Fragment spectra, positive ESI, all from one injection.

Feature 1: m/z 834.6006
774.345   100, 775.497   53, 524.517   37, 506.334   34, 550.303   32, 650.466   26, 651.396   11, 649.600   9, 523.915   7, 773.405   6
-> Best ion formula, uncertain: C46H86NNaO8P+. Another ion of the same compound would help confirm this. Much of the strong signal is not assigned to this ion. Retention time: 14.8 min.

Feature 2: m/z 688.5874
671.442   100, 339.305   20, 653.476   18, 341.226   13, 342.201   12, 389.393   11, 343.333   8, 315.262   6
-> Best ion formula, uncertain: C43H78NO5+. Much of the strong signal is not assigned to this ion. Retention time: 17.3 min.

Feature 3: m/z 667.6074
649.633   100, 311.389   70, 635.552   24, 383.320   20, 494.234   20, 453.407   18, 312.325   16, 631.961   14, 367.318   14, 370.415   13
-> Best ion formula, uncertain: C41H80NO5+. The selected precursor is its M+1 isotope peak. Retention time: 19.0 min.

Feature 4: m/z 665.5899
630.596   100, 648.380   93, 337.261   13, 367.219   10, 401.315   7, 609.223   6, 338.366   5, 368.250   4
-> Best ion formula, uncertain: C41H78NO5+. The selected precursor is its M+1 isotope peak. Retention time: 17.9 min.

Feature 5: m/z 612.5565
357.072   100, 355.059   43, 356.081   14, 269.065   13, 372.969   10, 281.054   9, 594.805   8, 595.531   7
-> Best ion formula, uncertain: C37H74NO5+. This scan alone may not settle the call. Much of the strong signal is not assigned to this ion. Retention time: 17.2 min.

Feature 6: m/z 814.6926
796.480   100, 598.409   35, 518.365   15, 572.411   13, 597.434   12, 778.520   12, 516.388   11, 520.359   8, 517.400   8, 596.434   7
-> Best ion formula, uncertain: C51H92NO6+. Much of the strong signal is not assigned to this ion. Retention time: 20.3 min.

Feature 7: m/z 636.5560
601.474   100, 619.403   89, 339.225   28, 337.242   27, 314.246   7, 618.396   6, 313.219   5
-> Best ion formula, uncertain: C39H74NO5+. This scan alone may not settle the call. Much of the strong signal is not assigned to this ion. Retention time: 16.1 min.

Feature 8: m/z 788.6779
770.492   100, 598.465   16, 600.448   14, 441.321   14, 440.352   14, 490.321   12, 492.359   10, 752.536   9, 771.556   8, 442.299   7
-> Best ion formula, uncertain: C49H90NO6+. This scan alone may not settle the call. Much of the strong signal is not assigned to this ion. Retention time: 19.9 min.

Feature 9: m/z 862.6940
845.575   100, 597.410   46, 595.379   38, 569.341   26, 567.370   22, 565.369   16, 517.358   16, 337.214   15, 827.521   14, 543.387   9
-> Best ion formula, uncertain: C53H93NNaO6+. Another ion of the same compound would help confirm this. Much of the strong signal is not assigned to this ion. Retention time: 20.1 min.

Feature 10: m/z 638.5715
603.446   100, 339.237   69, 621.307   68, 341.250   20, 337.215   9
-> Best ion formula, uncertain: C39H76NO5+. This scan alone may not settle the call. Much of the strong signal is not assigned to this ion. Retention time: 17.7 min.

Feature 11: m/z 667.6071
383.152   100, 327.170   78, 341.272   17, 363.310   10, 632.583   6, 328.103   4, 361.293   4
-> Best ion formula, uncertain: C41H80NO5+. The selected precursor is its M+1 isotope peak. Retention time: 17.9 min.

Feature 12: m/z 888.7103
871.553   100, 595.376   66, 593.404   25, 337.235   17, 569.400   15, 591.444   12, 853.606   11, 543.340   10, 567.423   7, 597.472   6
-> Best ion formula, uncertain: C57H94NO6+. Much of the strong signal is not assigned to this ion. Retention time: 20.2 min.

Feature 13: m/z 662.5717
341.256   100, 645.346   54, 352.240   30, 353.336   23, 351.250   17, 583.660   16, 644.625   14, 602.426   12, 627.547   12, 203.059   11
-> Best ion formula, uncertain: C41H76NO5+. Retention time: 17.9 min.
Peak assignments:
351.250: C21H35O4+

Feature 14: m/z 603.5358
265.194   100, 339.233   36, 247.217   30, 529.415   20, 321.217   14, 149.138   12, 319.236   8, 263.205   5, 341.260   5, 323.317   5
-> Best ion formula, uncertain: C39H71O4+. Retention time: 17.6 min.

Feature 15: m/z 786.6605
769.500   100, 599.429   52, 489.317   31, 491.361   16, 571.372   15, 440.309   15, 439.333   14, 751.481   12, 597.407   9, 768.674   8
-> Best ion formula, uncertain: C47H89NNaO6+. Another ion of the same compound would help confirm this. Much of the strong signal is not assigned to this ion. Retention time: 20.3 min.

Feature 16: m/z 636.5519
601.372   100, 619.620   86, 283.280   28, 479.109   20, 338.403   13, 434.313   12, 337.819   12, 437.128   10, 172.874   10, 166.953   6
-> Best ion formula, uncertain: C39H74NO5+. This scan alone may not settle the call. Much of the strong signal is not assigned to this ion. Retention time: 15.0 min.

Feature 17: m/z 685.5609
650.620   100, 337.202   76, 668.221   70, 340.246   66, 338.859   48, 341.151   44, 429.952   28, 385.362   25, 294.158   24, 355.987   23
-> Best ion formula, uncertain: C43H74NO5+. The selected precursor is its M+1 isotope peak. Retention time: 15.4 min.

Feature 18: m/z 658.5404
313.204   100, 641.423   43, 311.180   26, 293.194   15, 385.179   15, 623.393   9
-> Best ion formula, uncertain: C41H72NO5+. This scan alone may not settle the call. Retention time: 15.7 min.
Peak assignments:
311.180: C24H23+

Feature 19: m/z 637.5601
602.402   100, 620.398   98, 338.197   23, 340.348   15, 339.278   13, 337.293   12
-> Best ion formula, uncertain: C39H74NO5+. The selected precursor is its M+1 isotope peak. Retention time: 16.1 min.

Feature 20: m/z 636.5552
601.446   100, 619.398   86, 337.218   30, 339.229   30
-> Best ion formula, uncertain: C39H74NO5+. Another ion of the same compound would help confirm this. Much of the strong signal is not assigned to this ion. Retention time: 16.6 min.

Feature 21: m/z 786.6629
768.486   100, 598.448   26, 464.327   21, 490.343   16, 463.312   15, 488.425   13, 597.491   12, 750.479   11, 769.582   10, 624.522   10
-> Best ion formula, uncertain: C49H88NO6+. Much of the strong signal is not assigned to this ion. Retention time: 19.2 min.

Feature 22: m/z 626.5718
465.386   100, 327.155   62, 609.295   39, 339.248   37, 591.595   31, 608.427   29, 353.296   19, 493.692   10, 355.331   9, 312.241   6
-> Best ion formula, uncertain: C38H76NO5+. This scan alone may not settle the call. Much of the strong signal is not assigned to this ion. Retention time: 18.3 min.

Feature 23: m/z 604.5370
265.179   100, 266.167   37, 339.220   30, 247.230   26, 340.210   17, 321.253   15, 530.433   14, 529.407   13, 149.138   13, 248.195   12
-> Best ion formula, uncertain: C39H71O4+. The selected precursor is its M+1 isotope peak. Retention time: 17.8 min.

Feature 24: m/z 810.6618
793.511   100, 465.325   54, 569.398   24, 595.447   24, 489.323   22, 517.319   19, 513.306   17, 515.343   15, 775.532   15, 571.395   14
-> Best ion formula, uncertain: C49H89NNaO6+. Another ion of the same compound would help confirm this. Much of the strong signal is not assigned to this ion. Retention time: 19.8 min.

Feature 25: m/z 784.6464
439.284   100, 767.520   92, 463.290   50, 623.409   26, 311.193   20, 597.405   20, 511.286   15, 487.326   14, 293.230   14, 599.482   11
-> Best ion formula, uncertain: C47H87NNaO6+. Another ion of the same compound would help confirm this. Much of the strong signal is not assigned to this ion. Retention time: 19.7 min.

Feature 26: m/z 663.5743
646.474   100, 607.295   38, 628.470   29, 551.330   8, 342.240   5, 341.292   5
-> Best ion formula, uncertain: C41H76NO5+. The selected precursor is its M+1 isotope peak. Retention time: 17.0 min.

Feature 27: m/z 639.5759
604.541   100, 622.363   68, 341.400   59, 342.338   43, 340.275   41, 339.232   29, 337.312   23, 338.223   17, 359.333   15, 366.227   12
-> Best ion formula, uncertain: C39H76NO5+. The selected precursor is its M+1 isotope peak. Retention time: 18.4 min.

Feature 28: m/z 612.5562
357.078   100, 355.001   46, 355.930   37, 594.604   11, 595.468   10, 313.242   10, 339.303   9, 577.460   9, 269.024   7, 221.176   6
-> Best ion formula, uncertain: C37H74NO5+. This scan alone may not settle the call. Much of the strong signal is not assigned to this ion. Retention time: 18.2 min.

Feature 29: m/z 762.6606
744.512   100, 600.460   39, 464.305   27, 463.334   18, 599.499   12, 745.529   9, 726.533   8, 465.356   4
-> Best ion formula, uncertain: C47H88NO6+. This scan alone may not settle the call. Much of the strong signal is not assigned to this ion. Retention time: 19.7 min.

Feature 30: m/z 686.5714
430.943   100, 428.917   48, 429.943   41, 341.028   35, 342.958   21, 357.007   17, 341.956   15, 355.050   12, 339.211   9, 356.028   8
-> Best ion formula, uncertain: C43H76NO5+. Much of the strong signal is not assigned to this ion. Retention time: 16.7 min.

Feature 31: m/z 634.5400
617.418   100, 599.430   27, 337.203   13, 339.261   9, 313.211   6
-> Best ion formula, uncertain: C37H73NNaO5+. Another ion of the same compound would help confirm this. Much of the strong signal is not assigned to this ion. Retention time: 15.8 min.

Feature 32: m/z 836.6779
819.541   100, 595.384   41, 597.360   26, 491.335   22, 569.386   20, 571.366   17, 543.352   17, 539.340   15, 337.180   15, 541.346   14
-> Best ion formula, uncertain: C51H91NNaO6+. Another ion of the same compound would help confirm this. Much of the strong signal is not assigned to this ion. Retention time: 20.0 min.

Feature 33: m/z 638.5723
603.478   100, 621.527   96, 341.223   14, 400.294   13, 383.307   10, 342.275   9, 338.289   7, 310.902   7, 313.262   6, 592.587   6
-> Best ion formula, uncertain: C39H76NO5+. This scan alone may not settle the call. Much of the strong signal is not assigned to this ion. Retention time: 16.0 min.

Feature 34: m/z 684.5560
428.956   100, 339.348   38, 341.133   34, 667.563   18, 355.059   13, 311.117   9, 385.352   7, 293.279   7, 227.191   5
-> Best ion formula, uncertain: C41H75NNaO5+. Another ion of the same compound would help confirm this. Much of the strong signal is not assigned to this ion. Retention time: 16.2 min.

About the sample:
Organism: Mus musculus
MS platform: LTQ-FT Thermo Scientific
This injection: genotype: wild type; material: hepatocyte lipid droplets; treatment: fasted, normal chow diet; method: phospholipid positive mode LC-MS, FT-ICR
Dataset: MetaboLights MTBLS26 - GNPS Lipidomic analysis of lipid droplets from murine hepatocytes reveals distinct signatures for nutritional stress.
